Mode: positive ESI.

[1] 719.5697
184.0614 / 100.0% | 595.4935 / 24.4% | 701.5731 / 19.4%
Likely the lipid SM 34:1;O3 (C39H79N2O7P, [M+H]+). A better scan would help confirm this. Eluted at 1050 s.
Peaks:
184.0614 C8H10NO4+

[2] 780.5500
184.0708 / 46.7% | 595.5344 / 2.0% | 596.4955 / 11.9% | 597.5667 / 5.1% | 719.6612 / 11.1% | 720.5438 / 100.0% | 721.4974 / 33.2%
Tentative composition C44H79NO8P+. A better scan would help confirm this. Eluted at 1056 s.

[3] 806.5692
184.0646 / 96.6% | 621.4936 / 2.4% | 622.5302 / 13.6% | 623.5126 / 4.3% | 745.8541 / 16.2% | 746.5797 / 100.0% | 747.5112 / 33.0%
Tentative composition C46H81NO8P+. A better scan would help confirm this. Eluted at 1070 s.

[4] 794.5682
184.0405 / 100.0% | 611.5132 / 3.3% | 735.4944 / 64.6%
Tentative composition C45H81NO8P+. A better scan would help confirm this. Eluted at 1071 s.

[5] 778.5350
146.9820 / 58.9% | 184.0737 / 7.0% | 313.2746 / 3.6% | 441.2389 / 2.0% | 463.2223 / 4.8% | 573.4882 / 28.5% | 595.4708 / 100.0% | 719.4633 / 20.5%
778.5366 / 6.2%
Tentative composition C42H78NNaO8P+. Class: Glycerophospholipids. Eluted at 1078 s.
Peaks:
778.5366 precursor
719.4633 C39H69NaO8P+ (loss of C3H9N)
463.2223 C23H37NaO6P+
146.9820 C2H5NaO4P+

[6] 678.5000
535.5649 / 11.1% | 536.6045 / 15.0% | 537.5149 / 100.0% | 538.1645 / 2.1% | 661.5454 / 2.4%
Likely inorganic or metal-containing ion. Eluted at 1087 s.

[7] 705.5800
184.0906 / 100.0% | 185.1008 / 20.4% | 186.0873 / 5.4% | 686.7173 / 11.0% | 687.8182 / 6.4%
Tentative composition C40H82O7P+. A better scan would help confirm this. Much of the strong signal is not assigned to this ion. Eluted at 1092 s.

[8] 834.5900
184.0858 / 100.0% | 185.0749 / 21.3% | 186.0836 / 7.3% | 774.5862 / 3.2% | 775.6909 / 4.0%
Tentative composition C48H83NO8P+. What was isolated is the M+2 isotope of that ion. Eluted at 1106 s.

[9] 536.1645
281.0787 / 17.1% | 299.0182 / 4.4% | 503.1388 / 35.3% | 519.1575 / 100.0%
Likely siloxane background ion. A better scan would help confirm this. Eluted at 1123 s.

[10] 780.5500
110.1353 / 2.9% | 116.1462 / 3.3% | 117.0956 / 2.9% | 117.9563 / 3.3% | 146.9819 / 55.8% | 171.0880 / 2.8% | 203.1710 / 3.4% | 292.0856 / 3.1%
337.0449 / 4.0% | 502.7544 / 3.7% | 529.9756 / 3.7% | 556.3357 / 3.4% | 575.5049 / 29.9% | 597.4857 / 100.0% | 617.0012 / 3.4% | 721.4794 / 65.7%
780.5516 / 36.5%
Ion C42H80NNaO8P+, likely [M+Na]+ of C42H80NO8P; structure open. Class: Glycerophospholipids. Eluted at 1135 s.
Peaks:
780.5516 precursor
721.4794 C39H71NaO8P+ (loss of C3H9N)
575.5049 C37H67O4+
146.9819 C2H5NaO4P+

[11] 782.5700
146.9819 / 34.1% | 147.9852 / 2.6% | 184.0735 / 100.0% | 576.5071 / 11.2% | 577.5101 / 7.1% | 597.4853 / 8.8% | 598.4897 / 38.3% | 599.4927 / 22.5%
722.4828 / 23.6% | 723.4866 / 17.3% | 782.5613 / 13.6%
Tentative composition C42H82NNaO8P+. Class: Glycerophospholipids. Eluted at 1139 s.
Peaks:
782.5613 precursor
146.9819 C2H5NaO4P+

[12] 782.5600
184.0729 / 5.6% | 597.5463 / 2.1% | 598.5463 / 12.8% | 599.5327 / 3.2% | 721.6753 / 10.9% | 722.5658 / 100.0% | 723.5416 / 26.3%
Tentative composition C42H80NNaO8P+. What was isolated is the M+2 isotope of that ion. Eluted at 1147 s.

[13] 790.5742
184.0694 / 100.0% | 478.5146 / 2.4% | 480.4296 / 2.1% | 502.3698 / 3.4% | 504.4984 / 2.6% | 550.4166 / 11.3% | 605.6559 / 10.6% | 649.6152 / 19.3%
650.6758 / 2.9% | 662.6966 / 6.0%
Tentative composition C46H81NO7P+. Eluted at 1151 s.

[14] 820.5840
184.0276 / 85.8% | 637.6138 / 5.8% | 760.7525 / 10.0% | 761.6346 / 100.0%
Tentative composition C47H83NO8P+. A better scan would help confirm this. Much of the strong signal is not assigned to this ion. Eluted at 1159 s.

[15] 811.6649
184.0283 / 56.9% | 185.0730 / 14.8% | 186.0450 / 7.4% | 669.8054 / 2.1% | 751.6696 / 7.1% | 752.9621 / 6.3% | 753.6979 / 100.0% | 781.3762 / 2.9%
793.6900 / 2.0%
Tentative composition C47H92N2O6P+. A better scan would help confirm this. Much of the strong signal is not assigned to this ion. Eluted at 1160 s.

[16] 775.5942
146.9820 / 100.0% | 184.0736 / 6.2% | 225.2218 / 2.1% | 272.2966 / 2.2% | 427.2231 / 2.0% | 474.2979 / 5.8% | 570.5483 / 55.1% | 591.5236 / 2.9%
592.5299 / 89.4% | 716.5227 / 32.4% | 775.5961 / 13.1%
Tentative composition C42H84N2O8P+. A better scan would help confirm this. Eluted at 1168 s.
Peaks:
775.5961 precursor
716.5227 C39H75NO8P+ (loss of C3H9N)
592.5299 C37H70NO4+ (loss of C5H14NO4P)
474.2979 C24H45NO6P+
184.0736 C5H15NO4P+

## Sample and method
Species: Homo sapiens
Instrument: LTQ Velos ETD
Preparation in this study: Plasma extracted with MPLEx (chloroform/methanol 2:1); lipids analysed by UPLC CSH column, ESI positive mode, Velos-ETD Orbitrap with HCD/CID fragmentation.
This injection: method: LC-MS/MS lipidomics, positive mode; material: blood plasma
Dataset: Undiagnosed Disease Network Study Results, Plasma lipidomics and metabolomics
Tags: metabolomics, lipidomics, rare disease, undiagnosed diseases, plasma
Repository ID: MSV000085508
